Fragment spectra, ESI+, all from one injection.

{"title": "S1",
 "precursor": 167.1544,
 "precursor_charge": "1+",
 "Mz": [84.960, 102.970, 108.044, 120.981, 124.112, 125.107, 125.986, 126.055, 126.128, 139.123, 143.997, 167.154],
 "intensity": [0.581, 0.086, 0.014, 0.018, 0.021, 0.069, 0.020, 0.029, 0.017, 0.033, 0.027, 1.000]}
Best ion formula, uncertain: C10H19N2+. Possibly formed in the source. It comes off at 5.4 min.

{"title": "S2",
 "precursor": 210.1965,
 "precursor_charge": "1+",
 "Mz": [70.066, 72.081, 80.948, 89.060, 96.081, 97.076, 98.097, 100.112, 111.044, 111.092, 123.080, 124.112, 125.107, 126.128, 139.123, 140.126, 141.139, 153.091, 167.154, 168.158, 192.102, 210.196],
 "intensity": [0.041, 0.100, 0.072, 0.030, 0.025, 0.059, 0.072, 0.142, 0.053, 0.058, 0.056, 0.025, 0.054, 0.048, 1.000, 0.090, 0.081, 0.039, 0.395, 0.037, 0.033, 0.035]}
Best ion formula, uncertain: C12H24N3+. It comes off at 5.3 min.
Peaks:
210.196 C12H24N3+ precursor
167.154 C10H19N2+ (loss of C2H5N)
141.139 C8H17N2+ (loss of C4H7N)
139.123 C8H15N2+ (loss of C4H9N)
126.128 C8H16N+ (loss of C4H8N2)
125.107 C7H13N2+ (loss of C5H11N)
111.092 C6H11N2+ (loss of C6H13N)
100.112 C6H14N+
98.097 C6H12N+
97.076 C5H9N2+
72.081 C4H10N+
70.066 C4H8N+

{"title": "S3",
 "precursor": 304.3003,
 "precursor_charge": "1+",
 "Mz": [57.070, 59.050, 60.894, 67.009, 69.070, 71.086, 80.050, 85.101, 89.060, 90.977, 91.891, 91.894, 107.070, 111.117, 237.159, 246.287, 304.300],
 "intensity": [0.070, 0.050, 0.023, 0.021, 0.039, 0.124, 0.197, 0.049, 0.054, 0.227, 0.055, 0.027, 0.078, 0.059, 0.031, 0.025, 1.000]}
Ion formula C21H38N+; adduct and structure open. It comes off at 5.5 min.

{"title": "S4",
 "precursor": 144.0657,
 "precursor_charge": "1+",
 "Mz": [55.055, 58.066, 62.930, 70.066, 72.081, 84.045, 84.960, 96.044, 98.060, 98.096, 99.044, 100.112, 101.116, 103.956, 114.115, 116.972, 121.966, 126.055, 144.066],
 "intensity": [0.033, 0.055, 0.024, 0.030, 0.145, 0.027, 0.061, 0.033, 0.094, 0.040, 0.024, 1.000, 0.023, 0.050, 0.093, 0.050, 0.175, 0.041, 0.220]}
Ion formula C6H10NO3+; adduct and structure open. Another ion of the same compound would help confirm this. Much of the strong signal is not assigned to this ion. It comes off at 5.3 min.

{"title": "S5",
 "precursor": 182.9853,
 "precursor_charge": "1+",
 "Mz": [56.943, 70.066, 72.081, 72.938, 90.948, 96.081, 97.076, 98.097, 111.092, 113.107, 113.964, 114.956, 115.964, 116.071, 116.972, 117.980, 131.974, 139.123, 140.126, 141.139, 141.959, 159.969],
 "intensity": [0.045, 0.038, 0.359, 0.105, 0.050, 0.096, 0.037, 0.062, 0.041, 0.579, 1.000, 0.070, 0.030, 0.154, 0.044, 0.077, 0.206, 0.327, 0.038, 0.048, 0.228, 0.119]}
Likely inorganic or metal-containing ion. It comes off at 5.3 min.

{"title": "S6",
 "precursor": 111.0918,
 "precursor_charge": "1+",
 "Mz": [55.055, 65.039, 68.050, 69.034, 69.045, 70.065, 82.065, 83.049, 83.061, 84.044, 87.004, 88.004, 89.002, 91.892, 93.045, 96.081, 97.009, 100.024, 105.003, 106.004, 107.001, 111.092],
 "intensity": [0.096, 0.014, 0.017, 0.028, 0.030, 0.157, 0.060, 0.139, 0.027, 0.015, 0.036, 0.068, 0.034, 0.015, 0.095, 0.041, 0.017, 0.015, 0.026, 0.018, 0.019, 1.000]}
Ion formula C6H11N2+; adduct and structure open. It comes off at 5.3 min.

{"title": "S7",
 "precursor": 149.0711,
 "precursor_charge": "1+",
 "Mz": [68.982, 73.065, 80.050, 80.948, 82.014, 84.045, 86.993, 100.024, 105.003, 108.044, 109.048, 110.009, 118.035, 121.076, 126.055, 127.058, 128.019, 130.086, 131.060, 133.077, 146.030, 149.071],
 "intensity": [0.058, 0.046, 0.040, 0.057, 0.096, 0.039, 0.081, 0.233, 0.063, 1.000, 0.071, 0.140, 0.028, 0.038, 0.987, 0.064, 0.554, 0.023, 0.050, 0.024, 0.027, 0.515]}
Ion formula C8H9N2O+; adduct and structure open. Much of the strong signal is not assigned to this ion. It comes off at 5.3 min.

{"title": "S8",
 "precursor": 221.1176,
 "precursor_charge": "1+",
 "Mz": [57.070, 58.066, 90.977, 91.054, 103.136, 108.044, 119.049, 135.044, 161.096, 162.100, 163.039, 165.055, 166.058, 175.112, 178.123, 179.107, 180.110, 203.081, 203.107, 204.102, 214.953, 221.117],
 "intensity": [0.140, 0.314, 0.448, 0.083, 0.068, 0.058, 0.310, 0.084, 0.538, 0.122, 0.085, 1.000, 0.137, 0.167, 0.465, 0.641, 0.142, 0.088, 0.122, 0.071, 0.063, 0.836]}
Likely formula C13H16O3 ([M+H]+, ion C13H17O3+). It comes off at 5.3 min.
Peaks:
221.117 C13H17O3+ precursor
203.107 C13H15O2+ (loss of H2O)
179.107 C11H15O2+ (loss of C2H2O)
175.112 C12H15O+ (loss of CH2O2)
165.055 C9H9O3+ (loss of C4H8)
163.039 C9H7O3+ (loss of C4H10)
161.096 C11H13O+ (loss of C2H4O2)
135.044 C8H7O2+ (loss of C5H10O)
119.049 C8H7O+
91.054 C7H7+
57.070 C4H9+
Ranked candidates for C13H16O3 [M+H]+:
1-(5-Acetyl-2-hydroxyphenyl)-3-methylbutan-1-one, CC(=O)c1ccc(O)c(C(=O)CC(C)C)c1 11%
7-tert-butyl-1-oxaspiro[4.5]deca-6,9-diene-2,8-dione, CC(C)(C)C1=CC2(C=CC1=O)CCC(=O)O2 3%
none of these 86%

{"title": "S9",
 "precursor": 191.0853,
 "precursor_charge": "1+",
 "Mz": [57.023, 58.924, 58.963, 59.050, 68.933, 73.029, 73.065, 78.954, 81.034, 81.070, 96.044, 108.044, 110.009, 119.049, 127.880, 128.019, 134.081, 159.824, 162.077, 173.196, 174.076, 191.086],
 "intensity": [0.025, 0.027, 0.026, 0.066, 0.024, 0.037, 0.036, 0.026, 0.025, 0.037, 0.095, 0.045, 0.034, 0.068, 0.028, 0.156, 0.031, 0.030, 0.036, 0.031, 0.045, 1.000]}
Possibly a dimer of the ion at 96.044. Fragments with one fitting formula: 81.070 C6H9+, 73.065 C4H9O+, 73.029 C3H5O2+, 59.050 C3H7O+. Formula: undetermined. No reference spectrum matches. It comes off at 5.2 min.

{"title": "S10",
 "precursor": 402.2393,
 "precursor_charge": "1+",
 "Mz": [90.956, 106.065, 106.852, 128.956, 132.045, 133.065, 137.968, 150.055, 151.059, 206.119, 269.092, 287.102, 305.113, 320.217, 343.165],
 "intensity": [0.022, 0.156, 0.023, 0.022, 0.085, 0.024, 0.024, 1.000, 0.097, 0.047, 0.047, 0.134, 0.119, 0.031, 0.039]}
Likely formula C22H28N2O4 ([M+NH4]+, ion C22H32N3O4+). It comes off at 5.4 min.
Peaks:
287.102 C15H15N2O4+
206.119 C12H16NO2+
150.055 C8H8NO2+
132.045 C8H6NO+
106.065 C7H8N+
Ranked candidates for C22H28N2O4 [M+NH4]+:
CC(C)OC(=O)Nc1ccc(Cc2ccc(NC(=O)OC(C)(C)C)cc2)cc1 (in silico) 17%
none of these 83%

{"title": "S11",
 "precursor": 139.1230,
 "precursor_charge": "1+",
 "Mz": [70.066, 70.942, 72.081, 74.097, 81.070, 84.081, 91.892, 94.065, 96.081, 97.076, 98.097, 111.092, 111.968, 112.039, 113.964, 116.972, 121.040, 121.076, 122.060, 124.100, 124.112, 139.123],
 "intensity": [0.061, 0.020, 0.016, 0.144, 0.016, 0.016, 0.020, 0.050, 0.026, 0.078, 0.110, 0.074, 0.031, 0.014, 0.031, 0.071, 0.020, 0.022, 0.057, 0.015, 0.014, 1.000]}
Best ion formula, uncertain: C8H15N2+. It comes off at 5.2 min.
Peaks:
139.123 C8H15N2+ precursor
111.092 C6H11N2+ (loss of C2H4)
98.097 C6H12N+ (loss of C2H3N)
97.076 C5H9N2+ (loss of C3H6)
96.081 C6H10N+ (loss of C2H5N)
94.065 C6H8N+ (loss of C2H7N)
84.081 C5H10N+ (loss of C3H5N)
81.070 C6H9+ (loss of C2H6N2)
74.097 C4H12N+ (loss of C4H3N)
72.081 C4H10N+ (loss of C4H5N)
70.066 C4H8N+ (loss of C4H7N)

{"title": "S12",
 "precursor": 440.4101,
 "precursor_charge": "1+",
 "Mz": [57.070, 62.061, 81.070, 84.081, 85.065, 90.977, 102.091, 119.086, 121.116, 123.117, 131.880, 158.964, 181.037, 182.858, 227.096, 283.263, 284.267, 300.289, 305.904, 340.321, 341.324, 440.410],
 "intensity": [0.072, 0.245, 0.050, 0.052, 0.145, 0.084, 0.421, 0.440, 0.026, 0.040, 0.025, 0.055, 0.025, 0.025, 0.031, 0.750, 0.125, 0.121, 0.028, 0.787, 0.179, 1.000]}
Likely formula C27H53NO3 ([M+H]+, ion C27H54NO3+). It comes off at 5.5 min.
Peaks:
440.410 C27H54NO3+ precursor
340.321 C21H42NO2+
283.263 C18H35O2+
123.117 C9H15+
119.086 C9H11+
102.091 C5H12NO+
85.065 C5H9O+
84.081 C5H10N+
81.070 C6H9+
62.061 C2H8NO+
57.070 C4H9+

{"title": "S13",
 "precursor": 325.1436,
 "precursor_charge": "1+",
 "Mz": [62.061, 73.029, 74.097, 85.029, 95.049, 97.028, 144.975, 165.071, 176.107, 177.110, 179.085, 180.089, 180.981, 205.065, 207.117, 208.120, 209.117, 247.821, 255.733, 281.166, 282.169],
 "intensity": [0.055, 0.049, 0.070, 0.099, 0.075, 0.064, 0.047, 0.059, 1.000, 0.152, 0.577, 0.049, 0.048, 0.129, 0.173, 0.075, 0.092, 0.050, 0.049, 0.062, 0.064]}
Best ion formula, uncertain: C20H21O4+. A better scan would help confirm this. It comes off at 5.3 min.

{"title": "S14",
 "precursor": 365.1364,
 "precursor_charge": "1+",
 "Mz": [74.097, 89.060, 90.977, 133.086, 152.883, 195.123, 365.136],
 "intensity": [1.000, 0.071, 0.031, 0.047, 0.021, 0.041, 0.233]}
Ion formula C20H22NaO5+; adduct and structure open. Another ion of the same compound would help confirm this. Much of the strong signal is not assigned to this ion. It comes off at 5.4 min.

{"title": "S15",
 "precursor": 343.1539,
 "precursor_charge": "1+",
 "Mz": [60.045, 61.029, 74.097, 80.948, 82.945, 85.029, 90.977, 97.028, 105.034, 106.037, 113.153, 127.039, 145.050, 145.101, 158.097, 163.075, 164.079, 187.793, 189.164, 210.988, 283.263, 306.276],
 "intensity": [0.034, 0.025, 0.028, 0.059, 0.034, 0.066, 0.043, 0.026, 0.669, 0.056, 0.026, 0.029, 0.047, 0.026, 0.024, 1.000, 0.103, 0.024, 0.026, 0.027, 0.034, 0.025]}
Tentatively Di(propylene glycol) dibenzoate, CC(COCC(C)OC(=O)c1ccccc1)OC(=O)c1ccccc1 (C20H22O5, [M+H]+). It comes off at 5.4 min.
Peaks:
163.075 C10H11O2+
145.050 C6H9O4+
105.034 C7H5O+
85.029 C4H5O2+
Ranked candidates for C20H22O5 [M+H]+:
Di(propylene glycol) dibenzoate, CC(COCC(C)OC(=O)c1ccccc1)OC(=O)c1ccccc1 59%
2-(2-benzoyloxypropoxy)propyl benzoate, CC(COC(=O)c1ccccc1)OCC(C)OC(=O)c1ccccc1 11%
3-(3-benzoyloxypropoxy)propyl benzoate, O=C(OCCCOCCCOC(=O)c1ccccc1)c1ccccc1 10%
2-(1-benzoyloxypropan-2-yloxy)propyl benzoate, CC(COC(=O)c1ccccc1)OC(C)COC(=O)c1ccccc1 9%
none of these 11%

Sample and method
Source: Homo sapiens
MS platform: Q Exactive
Study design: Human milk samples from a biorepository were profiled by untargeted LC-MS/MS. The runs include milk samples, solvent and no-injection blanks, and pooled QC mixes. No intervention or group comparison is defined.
Sample: material: human milk
